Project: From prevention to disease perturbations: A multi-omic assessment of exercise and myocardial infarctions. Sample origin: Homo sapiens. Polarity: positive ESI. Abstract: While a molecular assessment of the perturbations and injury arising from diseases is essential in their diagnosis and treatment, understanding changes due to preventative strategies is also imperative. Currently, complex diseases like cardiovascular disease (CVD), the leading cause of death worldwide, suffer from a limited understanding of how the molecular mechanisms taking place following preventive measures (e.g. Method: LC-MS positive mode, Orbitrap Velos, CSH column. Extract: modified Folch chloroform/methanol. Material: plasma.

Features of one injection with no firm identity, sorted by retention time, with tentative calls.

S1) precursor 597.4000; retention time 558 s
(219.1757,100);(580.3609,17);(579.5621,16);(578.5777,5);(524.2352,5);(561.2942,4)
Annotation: Tentative composition C34H53N4O5+. This ion alone may not settle the call.

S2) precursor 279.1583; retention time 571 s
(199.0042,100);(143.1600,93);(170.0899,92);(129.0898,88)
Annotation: Tentative composition C16H23O4+.

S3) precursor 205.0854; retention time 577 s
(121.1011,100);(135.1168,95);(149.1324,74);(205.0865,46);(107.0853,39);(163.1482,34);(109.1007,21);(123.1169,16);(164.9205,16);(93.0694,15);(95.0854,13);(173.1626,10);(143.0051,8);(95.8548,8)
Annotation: The ion is C12H13O3+.

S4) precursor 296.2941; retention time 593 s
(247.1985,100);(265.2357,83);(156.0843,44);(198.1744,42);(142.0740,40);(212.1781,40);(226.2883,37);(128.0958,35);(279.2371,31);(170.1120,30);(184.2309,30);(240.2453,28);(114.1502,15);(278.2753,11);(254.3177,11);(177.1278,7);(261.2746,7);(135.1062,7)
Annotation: Tentative composition C19H38NO+. This scan alone may not settle the call. Much of the strong signal is not assigned to this ion.

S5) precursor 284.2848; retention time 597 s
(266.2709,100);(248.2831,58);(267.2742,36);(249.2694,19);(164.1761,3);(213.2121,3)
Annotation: Tentative composition C18H36NO+. The selected precursor is its M+2 isotope peak.

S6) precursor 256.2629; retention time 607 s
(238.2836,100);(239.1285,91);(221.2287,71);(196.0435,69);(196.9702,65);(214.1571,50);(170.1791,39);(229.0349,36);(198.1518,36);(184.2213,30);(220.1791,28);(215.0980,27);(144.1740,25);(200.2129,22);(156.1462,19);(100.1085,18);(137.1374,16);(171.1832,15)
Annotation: Tentative composition C16H34NO+. This scan alone may not settle the call.

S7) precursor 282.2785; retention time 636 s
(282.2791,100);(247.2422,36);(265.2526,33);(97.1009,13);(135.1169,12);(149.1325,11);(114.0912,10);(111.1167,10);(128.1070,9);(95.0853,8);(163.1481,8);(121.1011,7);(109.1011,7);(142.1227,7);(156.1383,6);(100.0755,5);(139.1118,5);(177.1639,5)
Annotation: Tentatively the lipid FA 18:1 amide (C18H35NO, [M+H]+). Confidence 0.61.
Assigned peaks: 95.0853 = C7H11+; 97.1009 = C7H13+; 100.0755 = C5H10NO+; 109.1011 = C8H13+; 111.1167 = C8H15+; 114.0912 = C6H12NO+; 121.1011 = C9H13+; 128.1070 = C7H14NO+; 135.1169 = C10H15+; 139.1118 = C9H15O+; 142.1227 = C8H16NO+; 149.1325 = C11H17+; 156.1383 = C9H18NO+; 247.2422 = C18H31+ loss of H2O + NH3; 265.2526 = C18H33O+ loss of NH3; 282.2791 = C18H36NO+ precursor

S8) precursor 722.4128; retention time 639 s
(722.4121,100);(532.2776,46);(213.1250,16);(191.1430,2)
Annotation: Tentatively Antioxidant TH-1790, Cc1cc(C(C)(C)C)c(O)c(C)c1Cn1c(=O)n(Cc2c(C)cc(C(C)(C)C)c(O)c2C)c(=O)n(Cc2c(C)cc(C(C)(C)C)c(O)c2C)c1=O (C42H57N3O6, [M+Na]+). Likely class: Benzene and substituted derivatives. Confidence 0.57.
Structure candidates for C42H57N3O6 [M+Na]+, most likely first: Antioxidant TH-1790, Cc1cc(C(C)(C)C)c(O)c(C)c1Cn1c(=O)n(Cc2c(C)cc(C(C)(C)C)c(O)c2C)c(=O)n(Cc2c(C)cc(C(C)(C)C)c(O)c2C)c1=O 0.57; CCc1cc(Cn2c(=O)n(Cc3cc(CC)c(O)c(C(C)(C)C)c3)c(=O)n(Cc3cc(CC)c(O)c(C(C)(C)C)c3)c2=O)cc(C(C)(C)C)c1O 0.04; CC(C)c1cc(Cn2c(=O)n(Cc3cc(C(C)C)c(O)c(C(C)C)c3)c(=O)n(Cc3cc(C(C)C)c(O)c(C(C)C)c3)c2=O)cc(C(C)C)c1O 0.04; something else 0.35
Assigned peaks: 191.1430 = C13H19O+; 213.1250 = C13H18NaO+; 532.2776 = C29H39N3NaO5+; 722.4121 = C42H57N3NaO6+ precursor

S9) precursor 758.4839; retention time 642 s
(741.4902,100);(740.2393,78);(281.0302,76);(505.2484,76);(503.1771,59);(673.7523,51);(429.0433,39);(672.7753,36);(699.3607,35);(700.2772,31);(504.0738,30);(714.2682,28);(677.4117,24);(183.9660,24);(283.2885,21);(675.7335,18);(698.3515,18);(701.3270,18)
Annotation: Tentative composition C44H64N5O6+. This ion alone may not settle the call. Much of the strong signal is not assigned to this ion.

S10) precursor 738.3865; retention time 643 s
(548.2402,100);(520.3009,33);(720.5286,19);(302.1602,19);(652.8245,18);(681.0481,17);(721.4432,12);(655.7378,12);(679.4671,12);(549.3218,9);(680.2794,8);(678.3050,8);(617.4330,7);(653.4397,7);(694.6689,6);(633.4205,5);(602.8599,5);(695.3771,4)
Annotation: [M+K]+ of C42H57N3O6, probably Antioxidant TH-1790, Cc1cc(C(C)(C)C)c(O)c(C)c1Cn1c(=O)n(Cc2c(C)cc(C(C)(C)C)c(O)c2C)c(=O)n(Cc2c(C)cc(C(C)(C)C)c(O)c2C)c1=O. This ion alone may not settle the call. Confidence 0.71.
Assigned peaks: 302.1602 = C14H24NO6+; 548.2402 = C30H39KNO6+; 617.4330 = C39H57N2O4+

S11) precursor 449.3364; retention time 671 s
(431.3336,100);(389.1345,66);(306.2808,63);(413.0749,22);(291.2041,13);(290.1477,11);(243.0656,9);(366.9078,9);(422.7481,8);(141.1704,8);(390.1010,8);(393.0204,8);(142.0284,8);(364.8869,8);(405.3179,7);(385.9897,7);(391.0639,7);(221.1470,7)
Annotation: Tentative composition C26H45N2O4+. This scan alone may not settle the call. Much of the strong signal is not assigned to this ion.

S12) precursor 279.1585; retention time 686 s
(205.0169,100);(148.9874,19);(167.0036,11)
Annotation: Tentative composition C16H23O4+. This scan alone may not settle the call. Much of the strong signal is not assigned to this ion.

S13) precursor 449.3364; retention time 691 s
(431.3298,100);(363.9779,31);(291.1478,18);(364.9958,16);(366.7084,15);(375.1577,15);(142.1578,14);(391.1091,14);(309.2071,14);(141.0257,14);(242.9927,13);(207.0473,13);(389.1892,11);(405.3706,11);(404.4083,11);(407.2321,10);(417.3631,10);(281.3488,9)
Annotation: Tentative composition C26H45N2O4+.

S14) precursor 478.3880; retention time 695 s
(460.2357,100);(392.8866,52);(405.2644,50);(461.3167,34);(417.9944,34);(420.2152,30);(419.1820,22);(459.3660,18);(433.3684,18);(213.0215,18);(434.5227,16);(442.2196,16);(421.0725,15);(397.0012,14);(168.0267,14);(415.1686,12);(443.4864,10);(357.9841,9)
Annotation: Tentative composition C29H52NO4+. This scan alone may not settle the call. Much of the strong signal is not assigned to this ion.

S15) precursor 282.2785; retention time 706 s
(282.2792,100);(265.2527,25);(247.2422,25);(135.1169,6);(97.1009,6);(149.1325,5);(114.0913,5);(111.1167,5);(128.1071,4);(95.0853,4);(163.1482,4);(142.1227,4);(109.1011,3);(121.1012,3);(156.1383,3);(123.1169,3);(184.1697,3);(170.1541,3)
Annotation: Tentatively the lipid FA 18:1 amide (C18H35NO, [M+H]+). Confidence 0.61.
Assigned peaks: 95.0853 = C7H11+; 97.1009 = C7H13+; 109.1011 = C8H13+; 111.1167 = C8H15+; 114.0913 = C6H12NO+; 121.1012 = C9H13+; 123.1169 = C9H15+; 128.1071 = C7H14NO+; 135.1169 = C10H15+; 142.1227 = C8H16NO+; 149.1325 = C11H17+; 156.1383 = C9H18NO+; 170.1541 = C10H20NO+; 184.1697 = C11H22NO+ loss of C7H14; 247.2422 = C18H31+ loss of H2O + NH3; 265.2527 = C18H33O+ loss of NH3; 282.2792 = C18H36NO+ precursor
